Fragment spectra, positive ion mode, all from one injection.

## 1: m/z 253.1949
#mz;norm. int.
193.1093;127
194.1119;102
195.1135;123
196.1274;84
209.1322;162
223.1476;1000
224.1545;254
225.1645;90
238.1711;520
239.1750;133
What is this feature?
Tentative composition C19H25+. Elutes at 331 s.
Peak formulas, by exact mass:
209.1322: C16H17+ (loss of C3H8)
223.1476: C17H19+ (loss of C2H6)
225.1645: C17H21+ (loss of C2H4)
238.1711: C18H22+•

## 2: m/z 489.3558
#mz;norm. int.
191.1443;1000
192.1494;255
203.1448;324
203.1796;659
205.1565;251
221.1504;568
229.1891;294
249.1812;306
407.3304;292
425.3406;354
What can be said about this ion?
The ion is C30H49O5+. This scan alone may not settle the call. Some main peaks are unassigned, so the spectrum may be mixed. Elutes at 344 s.

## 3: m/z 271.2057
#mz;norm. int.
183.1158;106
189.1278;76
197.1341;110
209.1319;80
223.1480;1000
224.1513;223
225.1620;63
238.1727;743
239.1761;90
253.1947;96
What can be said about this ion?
Tentative composition C19H27O+. May be an in-source fragment. Elutes at 331 s.
Peak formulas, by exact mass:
183.1158: C14H15+ (loss of C5H12O)
189.1278: C13H17O+ (loss of C6H10)
209.1319: C16H17+ (loss of C3H10O)
223.1480: C17H19+ (loss of C2H8O)
253.1947: C19H25+ (loss of H2O)

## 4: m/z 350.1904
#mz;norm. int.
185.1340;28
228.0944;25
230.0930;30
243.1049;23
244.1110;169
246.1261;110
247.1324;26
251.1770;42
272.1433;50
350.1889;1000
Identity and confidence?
Tentative composition C26H24N+. Elutes at 351 s.

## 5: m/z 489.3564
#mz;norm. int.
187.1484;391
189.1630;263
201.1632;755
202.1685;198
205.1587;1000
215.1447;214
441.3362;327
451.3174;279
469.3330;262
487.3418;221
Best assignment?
Likely formula C30H48O5 ([M+H]+, ion C30H49O5+). Class: Prenol lipids. Elutes at 348 s.
Candidates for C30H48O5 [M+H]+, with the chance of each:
euscaphic acid, CC1CCC2(C(=O)O)CCC3(C)C(=CCC4C5(C)CC(O)C(O)C(C)(C)C5CCC43C)C2C1(C)O: 0.12
Asiatic Acid, CC1CCC2(C(=O)O)CCC3(C)C(=CCC4C5(C)CC(O)C(O)C(C)(CO)C5CCC43C)C2C1C: 0.03
none of these: 0.85
Peak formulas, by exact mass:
187.1484: C14H19+
189.1630: C14H21+
201.1632: C15H21+
205.1587: C14H21O+
441.3362: C29H45O3+ (loss of CH4O2)

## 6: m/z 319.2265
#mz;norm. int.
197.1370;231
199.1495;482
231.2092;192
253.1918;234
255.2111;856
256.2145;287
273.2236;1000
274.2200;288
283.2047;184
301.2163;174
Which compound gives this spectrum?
The ion is C20H31O3+. Elutes at 358 s.

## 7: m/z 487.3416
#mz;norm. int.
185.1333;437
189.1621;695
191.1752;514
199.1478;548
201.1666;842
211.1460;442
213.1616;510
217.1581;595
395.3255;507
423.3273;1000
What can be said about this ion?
The ion is C30H47O5+. Elutes at 334 s.

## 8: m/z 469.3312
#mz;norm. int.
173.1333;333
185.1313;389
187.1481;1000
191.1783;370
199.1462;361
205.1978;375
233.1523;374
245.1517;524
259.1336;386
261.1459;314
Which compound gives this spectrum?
Tentative composition C30H45O4+. This scan alone may not settle the call. Elutes at 334 s.

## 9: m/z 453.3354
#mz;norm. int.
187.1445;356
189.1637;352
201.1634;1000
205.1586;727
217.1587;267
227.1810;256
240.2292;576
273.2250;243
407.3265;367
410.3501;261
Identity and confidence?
The ion is C30H45O3+. Some main peaks are unassigned, so the spectrum may be mixed. Elutes at 352 s.

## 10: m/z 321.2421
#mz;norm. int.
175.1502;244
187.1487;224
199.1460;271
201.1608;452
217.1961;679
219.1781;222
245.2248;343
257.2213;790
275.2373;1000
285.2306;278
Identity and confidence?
The ion is C20H33O3+. Elutes at 347 s.

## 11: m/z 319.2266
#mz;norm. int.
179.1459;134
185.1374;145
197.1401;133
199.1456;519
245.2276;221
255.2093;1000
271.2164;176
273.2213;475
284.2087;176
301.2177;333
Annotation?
The ion is C20H31O3+. Some main peaks are unassigned, so the spectrum may be mixed. Elutes at 359 s.

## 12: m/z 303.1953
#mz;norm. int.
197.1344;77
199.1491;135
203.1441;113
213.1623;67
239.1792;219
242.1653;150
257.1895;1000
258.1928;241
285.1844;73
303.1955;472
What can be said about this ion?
The ion is C19H27O3+. This scan alone may not settle the call. Elutes at 346 s.
Peak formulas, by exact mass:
239.1792: C18H23+ (loss of CH2O2 + H2O)
242.1653: C17H22O+•
257.1895: C18H25O+ (loss of CH2O2)
285.1844: C19H25O2+ (loss of H2O)
303.1955: C19H27O3+ precursor

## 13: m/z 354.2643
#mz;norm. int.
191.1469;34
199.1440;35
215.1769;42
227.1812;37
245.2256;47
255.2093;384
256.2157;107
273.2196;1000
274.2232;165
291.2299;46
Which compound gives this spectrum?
The ion is C20H36NO4+. This scan alone may not settle the call. Elutes at 356 s.

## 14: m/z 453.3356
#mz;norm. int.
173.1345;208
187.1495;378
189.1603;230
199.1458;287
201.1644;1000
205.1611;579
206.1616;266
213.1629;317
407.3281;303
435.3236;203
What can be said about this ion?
The ion is C30H45O3+. Elutes at 348 s.

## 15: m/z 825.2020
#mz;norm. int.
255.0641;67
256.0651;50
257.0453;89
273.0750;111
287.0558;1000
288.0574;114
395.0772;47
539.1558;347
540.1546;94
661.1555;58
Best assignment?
[M+H]+ of C43H36O17; a weak lead is CC(=O)OC1C(COC(=O)C=Cc2ccc(O)cc2)OC(Oc2c(-c3ccc(O)cc3)oc3cc(O)cc(O)c3c2=O)C(OC(=O)C=Cc2ccc(O)cc2)C1OC(C)=O or something close to it. Class: Flavonoids. Elutes at 340 s.
Candidates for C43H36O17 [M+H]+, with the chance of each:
CC(=O)OC1C(COC(=O)C=Cc2ccc(O)cc2)OC(Oc2c(-c3ccc(O)cc3)oc3cc(O)cc(O)c3c2=O)C(OC(=O)C=Cc2ccc(O)cc2)C1OC(C)=O: 0.27
CC(=O)OCC1OC(Oc2c(-c3ccc(O)cc3)oc3cc(O)cc(O)c3c2=O)C(OC(=O)C=Cc2ccc(O)cc2)C(OC(C)=O)C1OC(=O)C=Cc1ccc(O)cc1: 0.15
CC(=O)OC1C(Oc2c(-c3ccc(O)cc3)oc3cc(O)cc(O)c3c2=O)OC(COC(=O)C=Cc2ccc(O)cc2)C(OC(=O)C=Cc2ccc(O)cc2)C1OC(C)=O: 0.10
none of these: 0.48
Peak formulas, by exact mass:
255.0641: C15H11O4+
257.0453: C14H9O5+
273.0750: C15H13O5+
287.0558: C15H11O6+
395.0772: C21H15O8+
539.1558: C28H27O11+
661.1555: C34H29O14+ (loss of C9H8O3)

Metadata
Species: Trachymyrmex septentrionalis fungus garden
Mass spectrometer: maXis
Extract: dichloromethane/methanol
Method: C18 reversed phase, ESI, maXis Q-TOF
Material: fungus garden
Project: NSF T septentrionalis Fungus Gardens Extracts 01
